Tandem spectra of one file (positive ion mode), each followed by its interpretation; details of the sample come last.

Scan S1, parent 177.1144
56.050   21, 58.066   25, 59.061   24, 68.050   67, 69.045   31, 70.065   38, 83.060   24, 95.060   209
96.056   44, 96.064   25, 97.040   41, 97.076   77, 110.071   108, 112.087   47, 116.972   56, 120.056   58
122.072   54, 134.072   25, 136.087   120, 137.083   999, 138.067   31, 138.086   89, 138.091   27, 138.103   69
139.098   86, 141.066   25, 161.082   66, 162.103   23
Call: Best ion formula, uncertain: C9H13N4+. This spectrum alone may not be enough to confirm it. Estimated probability 0.64. RT 436 s.
Assigned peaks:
  68.050 = C4H6N+ (loss of C5H7N3)
  95.060 = C5H7N2+ (loss of C4H6N2)
  96.056 = C4H6N3+ (loss of C5H7N)
  97.076 = C5H9N2+ (loss of C4H4N2)
  110.071 = C5H8N3+ (loss of C4H5N)
  112.087 = C5H10N3+ (loss of C4H3N)
  120.056 = C6H6N3+ (loss of C3H7N)
  122.072 = C6H8N3+ (loss of C3H5N)
  136.087 = C7H10N3+ (loss of C2H3N)
  137.083 = C6H9N4+ (loss of C3H4)
  138.103 = C7H12N3+ (loss of C2HN)
  139.098 = C6H11N4+ (loss of C3H2)
  161.082 = C8H9N4+ (loss of CH4)

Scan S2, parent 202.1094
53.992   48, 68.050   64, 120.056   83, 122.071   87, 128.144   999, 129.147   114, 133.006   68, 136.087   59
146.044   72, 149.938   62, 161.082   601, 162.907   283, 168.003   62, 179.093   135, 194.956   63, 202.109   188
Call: The ion is C10H12N5+. This scan alone may not settle the call. Much of the strong signal is not assigned to this ion. RT 427 s.

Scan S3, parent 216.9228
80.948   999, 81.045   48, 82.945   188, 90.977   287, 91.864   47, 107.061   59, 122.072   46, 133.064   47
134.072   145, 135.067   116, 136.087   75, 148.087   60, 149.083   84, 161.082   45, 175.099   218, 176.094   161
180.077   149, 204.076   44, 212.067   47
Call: Probably not a sample metabolite as such: salt cluster ion, C2O2ClF3Na3+. Estimated probability 0.94. RT 450 s.

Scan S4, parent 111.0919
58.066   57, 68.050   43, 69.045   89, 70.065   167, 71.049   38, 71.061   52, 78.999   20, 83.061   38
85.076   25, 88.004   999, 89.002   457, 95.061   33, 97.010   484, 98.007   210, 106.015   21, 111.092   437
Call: The ion is C6H11N2+. Much of the strong signal is not assigned to this ion. RT 495 s.

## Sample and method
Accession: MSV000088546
